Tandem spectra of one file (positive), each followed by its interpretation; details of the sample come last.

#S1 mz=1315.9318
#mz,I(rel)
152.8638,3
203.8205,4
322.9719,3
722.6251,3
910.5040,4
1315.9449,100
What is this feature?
Best ion formula, uncertain: C68H123N12O13+. tR 6.9 min.

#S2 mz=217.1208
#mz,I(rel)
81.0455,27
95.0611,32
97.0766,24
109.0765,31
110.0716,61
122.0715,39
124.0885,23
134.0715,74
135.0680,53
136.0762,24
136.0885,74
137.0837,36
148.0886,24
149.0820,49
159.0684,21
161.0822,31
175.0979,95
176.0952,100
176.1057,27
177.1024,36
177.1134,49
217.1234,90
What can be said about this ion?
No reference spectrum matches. No formula scored well. Small ions: 161.0822 C8H9N4+, 149.0820 C7H9N4+, 134.0715 C7H8N3+, 122.0715 C6H8N3+, 110.0716 C5H8N3+, 109.0765 C6H9N2+, 97.0766 C5H9N2+. Commonly read as 110.0716 (histidine immonium), though other structures fit. tR 6.9 min.

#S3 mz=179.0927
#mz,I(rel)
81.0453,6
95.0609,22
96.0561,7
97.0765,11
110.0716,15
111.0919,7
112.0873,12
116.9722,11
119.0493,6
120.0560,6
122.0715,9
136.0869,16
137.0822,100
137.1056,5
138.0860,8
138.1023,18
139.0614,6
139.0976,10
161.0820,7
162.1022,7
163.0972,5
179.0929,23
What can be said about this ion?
Ion C8H11N4O+, likely [M+H]+ of C8H10N4O; structure open. tR 7.0 min.
Peaks:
m/z 179.0929 C8H11N4O+ precursor
m/z 161.0820 C8H9N4+ loss of H2O
m/z 139.0614 C5H7N4O+ loss of C3H4
m/z 137.0822 C6H9N4+ loss of C2H2O
m/z 136.0869 C7H10N3+ loss of HNCO
m/z 122.0715 C6H8N3+ loss of C2H3NO
m/z 120.0560 C6H6N3+ loss of C2H5NO
m/z 112.0873 C5H10N3+ loss of C3HNO
m/z 111.0919 C6H11N2+ loss of C2N2O
m/z 110.0716 C5H8N3+ loss of C3H3NO
m/z 97.0765 C5H9N2+ loss of C3H2N2O
m/z 96.0561 C4H6N3+ loss of C4H5NO
m/z 95.0609 C5H7N2+ loss of C3H4N2O
m/z 81.0453 C4H5N2+ loss of C4H6N2O

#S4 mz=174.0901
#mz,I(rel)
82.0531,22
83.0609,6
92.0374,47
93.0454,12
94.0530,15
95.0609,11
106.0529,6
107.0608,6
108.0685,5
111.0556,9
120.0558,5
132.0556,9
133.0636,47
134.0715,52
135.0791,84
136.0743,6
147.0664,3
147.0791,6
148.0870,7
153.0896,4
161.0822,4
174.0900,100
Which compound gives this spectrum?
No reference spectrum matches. No formula scored well. Small ions: 134.0715 C7H8N3+, 132.0556 C7H6N3+, 120.0558 C6H6N3+, 107.0608 C6H7N2+. tR 7.0 min.

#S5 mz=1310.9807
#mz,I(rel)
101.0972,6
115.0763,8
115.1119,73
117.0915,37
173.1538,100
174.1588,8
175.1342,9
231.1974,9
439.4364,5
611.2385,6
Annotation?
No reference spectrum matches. No formula scored well. Small ions: 173.1538 C10H21O2+, 117.0915 C6H13O2+, 115.1119 C7H15O+. tR 7.1 min.

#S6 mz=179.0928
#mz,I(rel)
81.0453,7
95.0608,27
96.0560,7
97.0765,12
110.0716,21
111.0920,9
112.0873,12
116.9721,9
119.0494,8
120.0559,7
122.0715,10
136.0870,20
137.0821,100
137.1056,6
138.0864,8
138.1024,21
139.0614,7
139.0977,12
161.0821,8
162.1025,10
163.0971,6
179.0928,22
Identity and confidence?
Ion C8H11N4O+, likely [M+H]+ of C8H10N4O; structure open. tR 7.1 min.
Peaks:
m/z 179.0928 C8H11N4O+ precursor
m/z 161.0821 C8H9N4+ loss of H2O
m/z 139.0614 C5H7N4O+ loss of C3H4
m/z 137.0821 C6H9N4+ loss of C2H2O
m/z 136.0870 C7H10N3+ loss of HNCO
m/z 122.0715 C6H8N3+ loss of C2H3NO
m/z 120.0559 C6H6N3+ loss of C2H5NO
m/z 112.0873 C5H10N3+ loss of C3HNO
m/z 111.0920 C6H11N2+ loss of C2N2O
m/z 110.0716 C5H8N3+ loss of C3H3NO
m/z 97.0765 C5H9N2+ loss of C3H2N2O
m/z 96.0560 C4H6N3+ loss of C4H5NO
m/z 95.0608 C5H7N2+ loss of C3H4N2O
m/z 81.0453 C4H5N2+ loss of C4H6N2O

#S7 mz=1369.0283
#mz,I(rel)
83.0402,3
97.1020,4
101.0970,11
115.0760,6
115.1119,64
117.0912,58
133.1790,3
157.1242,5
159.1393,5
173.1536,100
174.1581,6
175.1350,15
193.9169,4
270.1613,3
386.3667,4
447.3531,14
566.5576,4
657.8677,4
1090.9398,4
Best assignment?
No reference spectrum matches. No formula scored well. Small ions: 173.1536 C10H21O2+, 117.0912 C6H13O2+, 115.1119 C7H15O+, 115.0760 C6H11O2+. tR 7.1 min.

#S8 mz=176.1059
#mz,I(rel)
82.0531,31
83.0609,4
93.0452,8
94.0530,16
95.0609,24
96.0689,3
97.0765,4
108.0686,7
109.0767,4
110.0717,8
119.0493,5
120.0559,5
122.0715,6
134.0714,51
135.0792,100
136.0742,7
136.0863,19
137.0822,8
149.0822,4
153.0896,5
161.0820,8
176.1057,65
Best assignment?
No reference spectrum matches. No formula scored well. Small ions: 137.0822 C6H9N4+, 134.0714 C7H8N3+, 122.0715 C6H8N3+, 120.0559 C6H6N3+, 110.0717 C5H8N3+. tR 7.1 min.

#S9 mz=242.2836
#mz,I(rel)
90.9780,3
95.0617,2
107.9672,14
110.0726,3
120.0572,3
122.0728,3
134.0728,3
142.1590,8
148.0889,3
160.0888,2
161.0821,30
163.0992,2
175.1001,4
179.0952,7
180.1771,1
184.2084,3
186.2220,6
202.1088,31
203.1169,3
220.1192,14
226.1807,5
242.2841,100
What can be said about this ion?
Best ion formula, uncertain: C16H36N+. tR 7.3 min.

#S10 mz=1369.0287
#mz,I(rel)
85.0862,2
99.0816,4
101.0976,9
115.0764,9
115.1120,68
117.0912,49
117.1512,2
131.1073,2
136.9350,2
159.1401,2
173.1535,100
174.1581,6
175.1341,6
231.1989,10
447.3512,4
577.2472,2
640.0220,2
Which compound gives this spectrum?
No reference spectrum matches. No formula scored well. Small ions: 173.1535 C10H21O2+, 117.0912 C6H13O2+, 115.1120 C7H15O+. tR 7.3 min.

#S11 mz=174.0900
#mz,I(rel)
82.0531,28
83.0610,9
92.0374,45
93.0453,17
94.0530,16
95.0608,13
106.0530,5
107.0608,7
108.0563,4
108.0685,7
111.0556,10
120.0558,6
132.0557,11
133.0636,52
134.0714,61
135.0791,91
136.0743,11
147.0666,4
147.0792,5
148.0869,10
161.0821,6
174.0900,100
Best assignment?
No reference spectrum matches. No formula scored well. Small ions: 161.0821 C8H9N4+, 134.0714 C7H8N3+, 132.0557 C7H6N3+, 120.0558 C6H6N3+, 107.0608 C6H7N2+. tR 7.3 min.

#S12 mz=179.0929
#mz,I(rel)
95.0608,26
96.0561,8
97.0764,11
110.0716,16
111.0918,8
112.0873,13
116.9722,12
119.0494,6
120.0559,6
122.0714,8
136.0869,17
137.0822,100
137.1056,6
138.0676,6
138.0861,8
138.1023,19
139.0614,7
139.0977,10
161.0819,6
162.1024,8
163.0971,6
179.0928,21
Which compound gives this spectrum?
Ion C8H11N4O+, likely [M+H]+ of C8H10N4O; structure open. tR 7.3 min.
Peaks:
m/z 179.0928 C8H11N4O+ precursor
m/z 161.0819 C8H9N4+ loss of H2O
m/z 139.0614 C5H7N4O+ loss of C3H4
m/z 137.0822 C6H9N4+ loss of C2H2O
m/z 136.0869 C7H10N3+ loss of HNCO
m/z 122.0714 C6H8N3+ loss of C2H3NO
m/z 120.0559 C6H6N3+ loss of C2H5NO
m/z 112.0873 C5H10N3+ loss of C3HNO
m/z 111.0918 C6H11N2+ loss of C2N2O
m/z 110.0716 C5H8N3+ loss of C3H3NO
m/z 97.0764 C5H9N2+ loss of C3H2N2O
m/z 96.0561 C4H6N3+ loss of C4H5NO
m/z 95.0608 C5H7N2+ loss of C3H4N2O

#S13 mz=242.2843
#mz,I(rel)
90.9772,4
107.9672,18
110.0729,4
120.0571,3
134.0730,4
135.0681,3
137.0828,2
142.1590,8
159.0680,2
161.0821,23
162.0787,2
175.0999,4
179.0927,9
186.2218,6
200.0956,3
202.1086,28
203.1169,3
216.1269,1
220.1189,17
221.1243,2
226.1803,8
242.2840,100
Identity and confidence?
Best ion formula, uncertain: C16H36N+. tR 7.4 min.

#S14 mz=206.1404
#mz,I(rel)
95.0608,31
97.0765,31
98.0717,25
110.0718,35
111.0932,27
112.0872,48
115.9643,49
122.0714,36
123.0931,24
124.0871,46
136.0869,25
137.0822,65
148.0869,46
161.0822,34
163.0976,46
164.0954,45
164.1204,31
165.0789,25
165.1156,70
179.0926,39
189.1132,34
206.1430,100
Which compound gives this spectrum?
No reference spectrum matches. No formula scored well. Precursor loses NH3 to 189.1132, C2H7N to 161.0822. Small ions: 161.0822 C8H9N4+, 148.0869 C8H10N3+, 137.0822 C6H9N4+, 136.0869 C7H10N3+, 124.0871 C6H10N3+, 122.0714 C6H8N3+, 112.0872 C5H10N3+, 110.0718 C5H8N3+, 98.0717 C4H8N3+, 97.0765 C5H9N2+, 95.0608 C5H7N2+. Commonly read as 110.0718 (histidine immonium), though other structures fit. tR 7.4 min.

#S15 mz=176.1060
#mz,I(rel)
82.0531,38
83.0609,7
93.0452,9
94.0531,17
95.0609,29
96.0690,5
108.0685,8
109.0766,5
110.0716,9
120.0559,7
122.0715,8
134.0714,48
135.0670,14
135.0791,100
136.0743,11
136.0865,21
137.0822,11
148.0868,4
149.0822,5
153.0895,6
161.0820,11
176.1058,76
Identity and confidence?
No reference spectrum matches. No formula scored well. Small ions: 149.0822 C7H9N4+, 137.0822 C6H9N4+, 136.0865 C7H10N3+, 135.0670 C6H7N4+, 134.0714 C7H8N3+, 122.0715 C6H8N3+, 120.0559 C6H6N3+, 110.0716 C5H8N3+, 109.0766 C6H9N2+. tR 7.4 min.

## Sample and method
Listed for the study as a whole: Homo sapiens, environmental samples
Instrument: Orbitrap (Q-Exactive)
Study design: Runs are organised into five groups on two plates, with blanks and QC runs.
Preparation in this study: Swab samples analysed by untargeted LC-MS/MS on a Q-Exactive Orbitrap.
Material: swab
